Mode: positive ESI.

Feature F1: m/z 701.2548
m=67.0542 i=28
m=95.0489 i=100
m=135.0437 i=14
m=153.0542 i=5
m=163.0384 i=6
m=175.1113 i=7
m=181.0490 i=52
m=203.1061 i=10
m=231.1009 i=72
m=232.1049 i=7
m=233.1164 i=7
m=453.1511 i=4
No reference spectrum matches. Formula candidates: C37H42NaO12+, score 0.13. By mass alone: 95.0489 C6H7O+, 67.0542 C5H7+. RT = 5.7 min

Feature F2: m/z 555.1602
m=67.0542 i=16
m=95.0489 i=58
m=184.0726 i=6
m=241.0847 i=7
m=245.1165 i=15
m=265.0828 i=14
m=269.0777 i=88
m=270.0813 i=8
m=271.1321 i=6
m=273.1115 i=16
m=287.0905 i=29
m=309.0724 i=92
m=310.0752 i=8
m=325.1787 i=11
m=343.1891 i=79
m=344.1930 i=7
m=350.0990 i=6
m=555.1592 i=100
C30H28NaO9+; most likely C30H28O9 as [M+Na]+. No structure assigned. Confidence 0.86. RT = 5.7 min.
Annotated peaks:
- 555.1592: C30H28NaO9+ (precursor)
- 309.0724: C16H14NaO5+
- 287.0905: C16H15O5+
- 273.1115: C16H17O4+
- 271.1321: C17H19O3+
- 269.0777: C14H14NaO4+
- 265.0828: C15H14NaO3+
- 245.1165: C15H17O3+
- 241.0847: C15H13O3+
- 95.0489: C6H7O+
- 67.0542: C5H7+

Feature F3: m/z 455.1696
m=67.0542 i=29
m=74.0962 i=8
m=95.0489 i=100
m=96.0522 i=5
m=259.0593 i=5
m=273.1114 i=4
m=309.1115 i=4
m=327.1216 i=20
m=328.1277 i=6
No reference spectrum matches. No confident formula. By mass alone: 95.0489 C6H7O+, 74.0962 C4H12N+, 67.0542 C5H7+. RT = 5.8 min

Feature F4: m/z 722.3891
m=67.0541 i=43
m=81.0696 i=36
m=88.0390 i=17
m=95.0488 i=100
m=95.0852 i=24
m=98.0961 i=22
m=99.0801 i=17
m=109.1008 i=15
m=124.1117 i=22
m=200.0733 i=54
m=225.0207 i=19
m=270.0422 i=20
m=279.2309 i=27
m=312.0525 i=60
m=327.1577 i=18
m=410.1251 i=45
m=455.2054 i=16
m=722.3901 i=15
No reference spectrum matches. No confident formula. By mass alone: 124.1117 C8H14N+, 109.1008 C8H13+, 99.0801 C6H11O+, 98.0961 C6H12N+, 95.0852 C7H11+, 95.0488 C6H7O+, 88.0390 C3H6NO2+, 81.0696 C6H9+, 67.0541 C5H7+. RT = 5.8 min

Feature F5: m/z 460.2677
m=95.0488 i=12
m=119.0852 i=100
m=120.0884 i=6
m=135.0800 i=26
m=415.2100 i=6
Best ion formula, uncertain: C26H38NO6+. This scan alone may not settle the call. Confidence 0.82. RT = 5.8 min.
Annotated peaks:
- 415.2100: C24H31O6+ (loss of C2H7N)
- 135.0800: C9H11O+
- 119.0852: C9H11+
- 95.0488: C6H7O+

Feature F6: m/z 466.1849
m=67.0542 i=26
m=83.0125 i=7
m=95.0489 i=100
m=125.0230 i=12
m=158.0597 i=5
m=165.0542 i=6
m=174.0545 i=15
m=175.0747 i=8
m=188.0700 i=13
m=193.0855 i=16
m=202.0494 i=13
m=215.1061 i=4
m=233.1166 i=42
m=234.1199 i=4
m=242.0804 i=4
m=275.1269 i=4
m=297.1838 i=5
Best ion formula, uncertain: C26H28NO7+. Confidence 0.81. RT = 5.8 min.
Annotated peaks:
- 297.1838: C20H25O2+ (loss of C6H3NO5)
- 275.1269: C16H19O4+ (loss of C10H9NO3)
- 242.0804: C14H12NO3+
- 233.1166: C14H17O3+
- 215.1061: C14H15O2+
- 202.0494: C11H8NO3+
- 193.0855: C11H13O3+
- 188.0700: C11H10NO2+
- 175.0747: C11H11O2+
- 174.0545: C10H8NO2+
- 165.0542: C9H9O3+
- 158.0597: C10H8NO+
- 125.0230: C6H5O3+
- 95.0489: C6H7O+
- 83.0125: C4H3O2+
- 67.0542: C5H7+

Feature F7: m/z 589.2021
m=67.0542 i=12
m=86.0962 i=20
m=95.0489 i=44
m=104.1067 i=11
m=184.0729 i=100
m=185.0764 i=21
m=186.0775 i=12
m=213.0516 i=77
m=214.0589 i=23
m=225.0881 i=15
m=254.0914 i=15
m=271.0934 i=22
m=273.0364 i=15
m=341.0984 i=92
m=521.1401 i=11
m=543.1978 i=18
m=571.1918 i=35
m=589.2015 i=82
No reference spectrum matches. No confident formula. Mass differences fit H2O to 571.1918, CH2O2 to 543.1978, C5H8 to 521.1401. By mass alone: 104.1067 C5H14NO+, 95.0489 C6H7O+, 86.0962 C5H12N+, 67.0542 C5H7+. RT = 5.8 min

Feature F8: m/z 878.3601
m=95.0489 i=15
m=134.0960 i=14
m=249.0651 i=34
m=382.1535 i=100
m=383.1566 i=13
Best ion formula, uncertain: C37H61NNaO21+. This ion alone may not settle the call. Confidence 0.51. RT = 5.8 min.
Annotated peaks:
- 134.0960: C9H12N+
- 95.0489: C6H7O+

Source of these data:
Species named by the depositors: Alternaria
Mass spectrometer: Q Exactive
Preparation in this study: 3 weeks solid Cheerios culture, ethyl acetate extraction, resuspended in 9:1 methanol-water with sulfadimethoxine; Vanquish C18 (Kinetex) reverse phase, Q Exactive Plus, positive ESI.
Material: fungal culture extract
Extract: ethyl acetate
Time: 3 weeks
Method: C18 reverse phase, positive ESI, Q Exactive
Title: Chemical and Genetic Fungal Diversity
